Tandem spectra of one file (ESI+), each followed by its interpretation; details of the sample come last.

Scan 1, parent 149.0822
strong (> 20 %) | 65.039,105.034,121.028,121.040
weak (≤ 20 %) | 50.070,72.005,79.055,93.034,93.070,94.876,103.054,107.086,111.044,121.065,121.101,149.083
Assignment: Ion formula C7H9N4+; adduct and structure open. A better scan would help confirm this. Retention 0.2 min.

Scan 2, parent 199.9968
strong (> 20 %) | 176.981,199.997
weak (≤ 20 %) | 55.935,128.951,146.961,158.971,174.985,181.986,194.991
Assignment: Reads as inorganic or metal-containing ion. Confidence 0.80. Retention 0.3 min.

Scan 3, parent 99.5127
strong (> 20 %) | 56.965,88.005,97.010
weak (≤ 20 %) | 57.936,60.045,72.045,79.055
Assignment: Not annotated. Retention 0.3 min.

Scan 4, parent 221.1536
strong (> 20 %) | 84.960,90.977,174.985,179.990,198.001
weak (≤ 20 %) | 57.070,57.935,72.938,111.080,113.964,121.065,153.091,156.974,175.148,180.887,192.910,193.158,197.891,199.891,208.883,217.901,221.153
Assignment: Ion formula C14H21O2+; adduct and structure open. A better scan would help confirm this. Much of the strong signal is not assigned to this ion. Retention 0.2 min.

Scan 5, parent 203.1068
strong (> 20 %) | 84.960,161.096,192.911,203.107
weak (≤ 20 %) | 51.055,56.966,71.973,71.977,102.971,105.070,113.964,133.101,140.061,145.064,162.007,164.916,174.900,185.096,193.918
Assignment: Best ion formula, uncertain: C13H15O2+. A better scan would help confirm this. Much of the strong signal is not assigned to this ion. Retention 0.2 min.

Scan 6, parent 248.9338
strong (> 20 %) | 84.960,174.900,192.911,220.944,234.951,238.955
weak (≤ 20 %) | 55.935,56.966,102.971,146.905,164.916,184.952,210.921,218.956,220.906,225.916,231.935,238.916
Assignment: Reads as inorganic or metal-containing ion. Confidence 0.80. Retention 0.3 min.

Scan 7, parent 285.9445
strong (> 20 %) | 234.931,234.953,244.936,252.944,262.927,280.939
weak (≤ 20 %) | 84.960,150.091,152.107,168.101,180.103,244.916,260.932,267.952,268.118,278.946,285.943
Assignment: Reads as inorganic or metal-containing ion. Confidence 0.80. Retention 0.3 min.

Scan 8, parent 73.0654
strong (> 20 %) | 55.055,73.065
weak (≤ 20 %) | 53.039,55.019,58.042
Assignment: Best ion formula, uncertain: C4H9O+. Confidence 0.83. Retention 0.2 min.
Chance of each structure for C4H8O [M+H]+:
- 2-methylpropanal, CC(C)C=O, p=18%
- Butanone, CCC(C)=O, p=14%
- Butanal, CCCC=O, p=6%
- none of these, p=62%
Peak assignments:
- 73.065: C4H9O+ precursor
- 55.055: C4H7+ (loss of H2O)

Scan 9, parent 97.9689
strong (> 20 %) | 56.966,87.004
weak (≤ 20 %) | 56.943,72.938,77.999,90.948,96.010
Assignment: Reads as inorganic or metal-containing ion. Confidence 0.80. Retention 0.2 min.

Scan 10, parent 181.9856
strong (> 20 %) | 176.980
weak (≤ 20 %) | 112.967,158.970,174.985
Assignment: Reads as inorganic or metal-containing ion. Confidence 0.80. Retention 0.2 min.

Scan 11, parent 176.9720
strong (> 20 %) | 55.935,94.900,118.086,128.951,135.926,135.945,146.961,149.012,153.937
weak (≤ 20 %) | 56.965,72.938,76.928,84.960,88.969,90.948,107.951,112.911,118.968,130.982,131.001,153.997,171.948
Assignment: Reads as inorganic or metal-containing ion. Confidence 0.80. Retention 0.3 min.

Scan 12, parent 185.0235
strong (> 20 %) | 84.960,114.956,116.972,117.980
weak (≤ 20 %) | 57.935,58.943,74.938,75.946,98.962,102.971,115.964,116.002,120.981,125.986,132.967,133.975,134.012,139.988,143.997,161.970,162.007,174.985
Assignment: Reads as inorganic or metal-containing ion. Confidence 0.80. Retention 0.3 min.

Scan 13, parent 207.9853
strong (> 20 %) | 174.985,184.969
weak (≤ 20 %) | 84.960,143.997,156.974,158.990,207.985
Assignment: Reads as inorganic or metal-containing ion. Confidence 0.80. Retention 0.3 min.

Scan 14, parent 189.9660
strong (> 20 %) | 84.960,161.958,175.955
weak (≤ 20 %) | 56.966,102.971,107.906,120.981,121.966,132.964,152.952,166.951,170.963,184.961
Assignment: Reads as inorganic or metal-containing ion. Confidence 0.80. Retention 0.3 min.

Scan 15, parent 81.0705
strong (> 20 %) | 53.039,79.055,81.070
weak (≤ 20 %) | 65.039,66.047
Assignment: Ranked ion formulas (unconfirmed): C6H9+ 0.60. Precursor loses C2H4 to 53.039. Low-mass fragments fit 79.055 C6H7+, 53.039 C4H5+. Retention 0.2 min.

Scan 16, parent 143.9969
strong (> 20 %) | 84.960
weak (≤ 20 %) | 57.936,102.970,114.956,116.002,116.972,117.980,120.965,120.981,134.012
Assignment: Reads as inorganic or metal-containing ion. Confidence 0.80. Retention 0.3 min.

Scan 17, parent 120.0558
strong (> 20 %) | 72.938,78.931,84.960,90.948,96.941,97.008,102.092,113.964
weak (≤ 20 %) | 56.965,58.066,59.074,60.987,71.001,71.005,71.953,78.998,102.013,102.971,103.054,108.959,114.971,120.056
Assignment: Ion formula C6H6N3+; adduct and structure open. A better scan would help confirm this. Much of the strong signal is not assigned to this ion. Retention 0.2 min.

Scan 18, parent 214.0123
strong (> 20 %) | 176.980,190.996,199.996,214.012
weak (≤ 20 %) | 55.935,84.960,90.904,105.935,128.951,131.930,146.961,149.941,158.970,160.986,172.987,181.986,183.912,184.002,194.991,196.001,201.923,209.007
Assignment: Reads as inorganic or metal-containing ion. Confidence 0.80. Retention 0.3 min.

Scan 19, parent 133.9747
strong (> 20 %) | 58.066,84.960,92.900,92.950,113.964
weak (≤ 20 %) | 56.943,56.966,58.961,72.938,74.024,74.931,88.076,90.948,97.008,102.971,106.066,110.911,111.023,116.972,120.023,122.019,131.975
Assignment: Reads as inorganic or metal-containing ion. Confidence 0.80. Retention 0.3 min.

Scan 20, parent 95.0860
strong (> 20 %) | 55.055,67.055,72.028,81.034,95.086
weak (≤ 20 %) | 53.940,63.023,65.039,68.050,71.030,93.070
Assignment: Best ion formula, uncertain: C7H11+. Retention 0.2 min.

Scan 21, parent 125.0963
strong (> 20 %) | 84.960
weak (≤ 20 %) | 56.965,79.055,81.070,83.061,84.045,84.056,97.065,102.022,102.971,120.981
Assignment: Best ion formula, uncertain: C8H13O+. A better scan would help confirm this. Much of the strong signal is not assigned to this ion. Retention 0.2 min.

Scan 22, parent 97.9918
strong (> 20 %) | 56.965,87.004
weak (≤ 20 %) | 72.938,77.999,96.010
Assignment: Reads as inorganic or metal-containing ion. A better scan would help confirm this. Confidence 0.78. Retention 0.3 min.

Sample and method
Mass spectrometer: Q Exactive Plus
Method: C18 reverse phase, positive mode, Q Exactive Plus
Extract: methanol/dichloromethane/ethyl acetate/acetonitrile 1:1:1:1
Run type: standard
Study: Universtiy of Oklahoma USA soils 2019
Keywords: soil, citizen science
